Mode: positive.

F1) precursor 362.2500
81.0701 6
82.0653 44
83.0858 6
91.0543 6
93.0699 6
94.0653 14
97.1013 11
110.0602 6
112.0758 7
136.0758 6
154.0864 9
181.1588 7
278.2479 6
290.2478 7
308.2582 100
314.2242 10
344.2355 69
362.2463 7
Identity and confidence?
Low-mass fragments fit 154.0864 C8H12NO2+, 136.0758 C8H10NO+, 112.0758 C6H10NO+, 110.0602 C6H8NO+, 97.1013 C7H13+, 94.0653 C6H8N+, 93.0699 C7H9+, 91.0543 C7H7+, 83.0858 C6H11+, 82.0653 C5H8N+, 81.0701 C6H9+. No confident formula. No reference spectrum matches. RT 9.3 min.

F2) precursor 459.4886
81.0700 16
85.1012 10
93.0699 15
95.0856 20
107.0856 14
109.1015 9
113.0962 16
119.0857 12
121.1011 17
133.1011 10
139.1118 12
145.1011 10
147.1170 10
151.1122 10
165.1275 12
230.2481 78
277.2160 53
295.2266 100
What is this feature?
The ion at 230.2481 would be the monomer if this is a proton-bound dimer. Low-mass fragments fit 165.1275 C11H17O+, 151.1122 C10H15O+, 147.1170 C11H15+, 145.1011 C11H13+, 139.1118 C9H15O+, 133.1011 C10H13+, 121.1011 C9H13+, 119.0857 C9H11+, 113.0962 C7H13O+, 109.1015 C8H13+, 107.0856 C8H11+, 95.0856 C7H11+, 93.0699 C7H9+, 85.1012 C6H13+, 81.0700 C6H9+. No confident formula. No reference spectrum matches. RT 9.4 min.

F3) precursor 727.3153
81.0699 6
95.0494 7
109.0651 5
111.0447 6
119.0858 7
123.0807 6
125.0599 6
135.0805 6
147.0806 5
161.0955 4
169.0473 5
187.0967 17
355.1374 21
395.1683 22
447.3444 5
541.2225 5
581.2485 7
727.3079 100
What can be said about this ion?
Low-mass fragments fit 135.0805 C9H11O+, 125.0599 C7H9O2+, 123.0807 C8H11O+, 119.0858 C9H11+, 111.0447 C6H7O2+, 109.0651 C7H9O+, 95.0494 C6H7O+, 81.0699 C6H9+. No confident formula. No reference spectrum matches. RT 9.5 min.

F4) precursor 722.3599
81.0699 9 C6H9+
83.0494 8 C5H7O+
95.0855 6 C7H11+
107.0853 7 C8H11+
109.0650 8 C7H9O+
111.0442 24 C6H7O2+
119.0857 8 C9H11+
123.0806 7 C8H11O+
129.0547 16 C6H9O3+
133.1010 8 C10H13+
161.0968 7 C11H13O+
169.0872 12
187.0970 100 C9H15O4+
245.1378 7 C12H21O5+
298.2537 9 C21H32N+
373.1872 36 C18H29O8+
559.2722 8
687.3198 8
Annotation?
Best ion formula, uncertain: C33H56NO16+. RT 9.5 min.

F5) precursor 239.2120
83.0857 28 C6H11+
95.0857 2
114.1278 99 C7H16N+
119.0857 2
123.0441 2
131.0858 2
140.1071 22 C8H14NO+ loss of C6H13N
157.1338 7 C8H17N2O+ loss of C6H10
161.1327 3
165.0701 4
179.1068 6
207.1018 2
207.1382 4
221.1537 2
239.2120 100 C14H27N2O+ precursor
Which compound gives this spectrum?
Best ion formula, uncertain: C14H27N2O+. Another ion of the same compound would help confirm this. RT 9.5 min.

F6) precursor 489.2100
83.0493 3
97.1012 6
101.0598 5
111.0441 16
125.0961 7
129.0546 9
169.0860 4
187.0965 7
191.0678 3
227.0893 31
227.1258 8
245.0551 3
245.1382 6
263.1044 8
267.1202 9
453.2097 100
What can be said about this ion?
Best ion formula, uncertain: C24H34NaO9+. Another ion of the same compound would help confirm this. RT 9.5 min.

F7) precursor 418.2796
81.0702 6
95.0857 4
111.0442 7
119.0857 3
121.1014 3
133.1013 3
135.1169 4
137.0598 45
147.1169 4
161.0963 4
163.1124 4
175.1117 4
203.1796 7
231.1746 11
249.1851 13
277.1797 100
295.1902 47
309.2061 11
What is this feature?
Low-mass fragments fit 111.0442 C6H7O2+, 81.0702 C6H9+. No confident formula. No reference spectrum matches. RT 9.6 min.

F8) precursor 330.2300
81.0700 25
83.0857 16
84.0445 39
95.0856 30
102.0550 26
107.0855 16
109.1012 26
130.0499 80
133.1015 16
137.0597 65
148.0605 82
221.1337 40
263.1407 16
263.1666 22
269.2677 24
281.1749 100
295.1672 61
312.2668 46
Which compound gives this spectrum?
Low-mass fragments fit 130.0499 C5H8NO3+, 109.1012 C8H13+, 107.0855 C8H11+, 102.0550 C4H8NO2+, 95.0856 C7H11+, 84.0445 C4H6NO+, 83.0857 C6H11+, 81.0700 C6H9+. Often a marker: 84.0445 (glutamate or glutamine fragment); isomers are possible. No confident formula. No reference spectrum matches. RT 9.7 min.

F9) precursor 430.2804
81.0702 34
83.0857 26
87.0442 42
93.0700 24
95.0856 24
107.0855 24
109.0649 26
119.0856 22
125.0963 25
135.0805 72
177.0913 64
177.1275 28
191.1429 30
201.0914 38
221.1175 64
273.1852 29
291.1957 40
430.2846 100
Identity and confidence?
Tentative formulas, best first: C22H40NO7+, score 0.78. If C22H40NO7+: peaks explained: 221.1175 C13H17O3+, 201.0914 C13H13O2+, 191.1429 C13H19O+, 177.1275 C12H17O+, 177.0913 C11H13O2+, 135.0805 C9H11O+, 125.0963 C8H13O+, 119.0856 C9H11+, 109.0649 C7H9O+, 107.0855 C8H11+, 95.0856 C7H11+, 93.0700 C7H9+, 87.0442 C4H7O2+, 83.0857 C6H11+, 81.0702 C6H9+. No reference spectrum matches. RT 9.8 min.

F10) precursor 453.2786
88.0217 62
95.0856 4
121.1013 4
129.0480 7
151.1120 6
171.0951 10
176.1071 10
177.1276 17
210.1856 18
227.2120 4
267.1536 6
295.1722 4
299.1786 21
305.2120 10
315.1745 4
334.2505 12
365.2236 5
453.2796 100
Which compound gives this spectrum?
Tentative formulas, best first: C24H41N2O4S+, score 0.80. The first would be C24H40N2O4S as [M+H]+. If C24H41N2O4S+: peaks explained: 315.1745 C15H27N2O3S+, 305.2120 C19H29O3+, 299.1786 C15H27N2O2S+, 295.1722 C17H27O2S+, 267.1536 C14H23N2OS+, 227.2120 C13H27N2O+, 210.1856 C13H24NO+, 177.1276 C12H17O+, 176.1071 C11H14NO+, 171.0951 C8H15N2S+, 151.1120 C10H15O+, 129.0480 C5H9N2S+, 121.1013 C9H13+, 95.0856 C7H11+, 88.0217 C3H6NS+. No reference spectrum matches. RT 9.8 min.

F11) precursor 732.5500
81.0701 3
87.0441 3
89.0596 3
97.0650 4
99.0805 7 C6H11O+
101.0962 5 C6H13O+
115.0754 17 C6H11O2+
117.0910 100 C6H13O2+
157.1228 4
175.1330 41 C9H19O3+
233.1747 12 C12H25O4+
270.3155 2
291.2167 3
447.3473 9
448.3492 4
Identity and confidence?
Tentatively PPG (12), CC(O)COC(C)COC(C)COC(C)COC(C)COC(C)COC(C)COC(C)COC(C)COC(C)COC(C)COC(C)CO (C36H74O13, [M+NH4]+). RT 9.9 min.
Candidates for C36H74O13 [M+NH4]+, with the chance of each: PPG (12), CC(O)COC(C)COC(C)COC(C)COC(C)COC(C)COC(C)COC(C)COC(C)COC(C)COC(C)COC(C)CO (0.68); OCCCOCCCOCCCOCCCOCCCOCCCOCCCOCCCOCCCOCCCOCCCOCCCO (0.05); none of these (0.27)

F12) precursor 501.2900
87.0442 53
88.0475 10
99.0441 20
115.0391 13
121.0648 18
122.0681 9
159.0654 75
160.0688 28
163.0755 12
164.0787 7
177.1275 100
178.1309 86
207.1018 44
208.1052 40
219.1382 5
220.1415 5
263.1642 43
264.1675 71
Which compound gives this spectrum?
Best ion formula, uncertain: C25H42NO9+. What was isolated is the M+1 isotope of that ion. RT 9.9 min.

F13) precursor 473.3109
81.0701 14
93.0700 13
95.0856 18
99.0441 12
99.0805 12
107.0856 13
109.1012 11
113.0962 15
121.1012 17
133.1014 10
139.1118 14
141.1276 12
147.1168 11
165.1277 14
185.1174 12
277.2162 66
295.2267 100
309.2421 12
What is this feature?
Tentative formulas, best first: C25H45O8+, score 0.87. The first would be C25H44O8 as [M+H]+. If C25H45O8+: assigned ions: 309.2421 C19H33O3+, 295.2267 C18H31O3+, 277.2162 C18H29O2+, 185.1174 C10H17O3+, 165.1277 C11H17O+, 147.1168 C11H15+, 141.1276 C9H17O+, 139.1118 C9H15O+, 133.1014 C10H13+, 121.1012 C9H13+, 113.0962 C7H13O+, 109.1012 C8H13+, 107.0856 C8H11+, 99.0805 C6H11O+, 99.0441 C5H7O2+, 95.0856 C7H11+, 93.0700 C7H9+, 81.0701 C6H9+. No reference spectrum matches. RT 10.0 min.

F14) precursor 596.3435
87.0442 33 C4H7O2+
99.0441 13 C5H7O2+
107.0855 10 C8H11+
121.0649 29 C8H9O+
121.1011 8 C9H13+
161.0605 10 C10H9O2+
163.0760 7 C10H11O2+
165.0909 12 C10H13O2+
177.1274 72 C12H17O+
207.1017 100 C12H15O3+
217.1229 45 C14H17O2+
218.1257 8
237.1123 39 C13H17O4+
261.1481 14 C16H21O3+
263.1641 55 C16H23O3+
328.3004 11 C23H38N+
340.3009 8 C24H38N+
505.2424 8
Best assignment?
Likely formula C31H46O10 ([M+NH4]+, ion C31H50NO10+). RT 10.2 min.

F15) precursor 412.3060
81.0701 10 C6H9+
107.0856 23 C8H11+
109.0649 32 C7H9O+
121.1012 15 C9H13+
123.0805 26 C8H11O+
125.0962 64 C8H13O+
139.1118 17 C9H15O+
163.1119 9 C11H15O+
193.1224 17 C12H17O2+
195.1381 100 C12H19O2+
217.1434 9 C11H21O4+
291.1953 65
323.2217 53 C19H31O4+ loss of C4H11NO
345.2428 16 C22H33O3+ loss of CH9NO2
348.2537 14 C21H34NO3+ loss of C2H8O2
362.2693 11 C22H36NO3+ loss of CH6O2
377.2690 47 C23H37O4+ loss of H2O + NH3
380.2802 8 C22H38NO4+ loss of CH4O
What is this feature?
Likely formula C23H38O5 ([M+NH4]+, ion C23H42NO5+). RT 10.5 min.

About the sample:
Source given for the study: environmental samples
Instrument: Q Exactive
Study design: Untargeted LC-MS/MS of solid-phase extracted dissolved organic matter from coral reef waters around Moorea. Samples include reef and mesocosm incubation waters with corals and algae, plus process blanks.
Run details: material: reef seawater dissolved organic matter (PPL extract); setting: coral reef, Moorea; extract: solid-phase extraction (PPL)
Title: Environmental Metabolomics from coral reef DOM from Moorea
